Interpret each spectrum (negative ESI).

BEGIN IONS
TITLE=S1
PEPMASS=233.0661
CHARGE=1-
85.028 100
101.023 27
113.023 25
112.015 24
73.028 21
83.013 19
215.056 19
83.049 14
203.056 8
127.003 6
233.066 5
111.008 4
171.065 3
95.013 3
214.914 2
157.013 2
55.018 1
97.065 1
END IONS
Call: Tentative composition C9H13O7-. RT 3.2 min. Collision energy 35.

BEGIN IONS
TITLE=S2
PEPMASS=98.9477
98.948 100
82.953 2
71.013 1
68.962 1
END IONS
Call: Likely inorganic or metal-containing ion. RT 3.2 min. Collision energy 35.

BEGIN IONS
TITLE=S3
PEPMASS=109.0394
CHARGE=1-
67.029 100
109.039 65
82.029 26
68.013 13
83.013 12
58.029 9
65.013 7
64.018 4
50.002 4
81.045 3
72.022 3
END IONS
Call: Mass differences fit HCN to 82.029, C2H2O to 67.029. RT 3.2 min. Collision energy 35.

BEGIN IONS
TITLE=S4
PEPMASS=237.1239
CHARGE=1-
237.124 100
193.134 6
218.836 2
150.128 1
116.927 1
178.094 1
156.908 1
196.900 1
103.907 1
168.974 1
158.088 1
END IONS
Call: The ion is C12H17N2O3-. A better scan would help confirm this. RT 3.3 min. Collision energy 35.

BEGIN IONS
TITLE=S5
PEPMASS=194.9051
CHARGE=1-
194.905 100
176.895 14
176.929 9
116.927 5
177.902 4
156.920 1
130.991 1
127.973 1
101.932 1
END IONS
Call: Likely inorganic or metal-containing ion. RT 3.3 min. Collision energy 35.

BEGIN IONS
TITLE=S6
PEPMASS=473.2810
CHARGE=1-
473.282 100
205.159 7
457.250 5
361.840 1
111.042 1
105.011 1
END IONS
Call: Tentative composition C28H42O4P-. A better scan would help confirm this. RT 3.4 min. Collision energy 35.

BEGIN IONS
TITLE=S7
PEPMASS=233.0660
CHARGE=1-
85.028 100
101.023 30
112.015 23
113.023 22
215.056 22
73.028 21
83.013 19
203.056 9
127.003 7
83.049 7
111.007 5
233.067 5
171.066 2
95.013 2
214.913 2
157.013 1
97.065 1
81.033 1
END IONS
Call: Tentative composition C9H13O7-. RT 3.4 min. Collision energy 35.

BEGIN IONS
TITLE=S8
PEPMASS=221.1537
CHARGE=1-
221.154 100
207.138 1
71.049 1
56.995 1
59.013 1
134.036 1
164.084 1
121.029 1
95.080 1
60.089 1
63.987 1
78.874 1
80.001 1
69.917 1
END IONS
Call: The ion is C14H21O2-. A better scan would help confirm this. RT 3.4 min. Collision energy 35.

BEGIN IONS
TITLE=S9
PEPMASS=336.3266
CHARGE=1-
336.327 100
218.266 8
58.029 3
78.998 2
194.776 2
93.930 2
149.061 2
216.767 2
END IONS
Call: The ion is C22H42NO-. A better scan would help confirm this. RT 3.5 min. Collision energy 35.

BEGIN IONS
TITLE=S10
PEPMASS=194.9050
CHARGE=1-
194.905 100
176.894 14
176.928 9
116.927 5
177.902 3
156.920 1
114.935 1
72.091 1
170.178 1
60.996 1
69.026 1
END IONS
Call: Likely inorganic or metal-containing ion. RT 3.5 min. Collision energy 35.

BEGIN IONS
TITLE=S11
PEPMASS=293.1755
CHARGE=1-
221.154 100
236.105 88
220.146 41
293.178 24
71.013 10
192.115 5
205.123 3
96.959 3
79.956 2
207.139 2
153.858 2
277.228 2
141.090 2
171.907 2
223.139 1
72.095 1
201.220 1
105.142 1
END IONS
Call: Likely formula C17H26O4 ([M-H]-, ion C17H25O4-). RT 3.6 min. Collision energy 35.

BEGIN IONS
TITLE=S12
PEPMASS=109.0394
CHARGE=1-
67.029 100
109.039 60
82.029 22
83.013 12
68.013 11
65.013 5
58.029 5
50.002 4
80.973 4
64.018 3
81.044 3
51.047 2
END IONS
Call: Mass differences fit HCN to 82.029, C2H2O to 67.029. RT 3.6 min. Collision energy 35.

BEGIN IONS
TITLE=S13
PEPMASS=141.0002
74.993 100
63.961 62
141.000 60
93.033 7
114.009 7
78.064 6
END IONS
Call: Likely inorganic or metal-containing ion. A better scan would help confirm this. RT 3.7 min. Collision energy 35.

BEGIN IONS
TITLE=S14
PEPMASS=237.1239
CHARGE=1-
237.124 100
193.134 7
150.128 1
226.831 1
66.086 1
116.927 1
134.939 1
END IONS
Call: The ion is C12H17N2O3-. A better scan would help confirm this. RT 3.7 min. Collision energy 35.

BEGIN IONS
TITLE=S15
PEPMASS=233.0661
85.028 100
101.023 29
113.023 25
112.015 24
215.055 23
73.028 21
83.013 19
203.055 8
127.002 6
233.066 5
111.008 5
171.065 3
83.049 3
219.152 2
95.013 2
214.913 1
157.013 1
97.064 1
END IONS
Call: Tentative composition C9H13O7-. RT 3.7 min. Collision energy 35.

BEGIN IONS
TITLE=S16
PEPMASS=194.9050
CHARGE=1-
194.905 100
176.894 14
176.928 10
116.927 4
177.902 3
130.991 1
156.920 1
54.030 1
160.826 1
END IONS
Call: Likely inorganic or metal-containing ion. RT 3.8 min. Collision energy 35.

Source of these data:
Instrument: Q Exactive
This injection: method: HILIC negative mode DDA; run type: blank
Dataset: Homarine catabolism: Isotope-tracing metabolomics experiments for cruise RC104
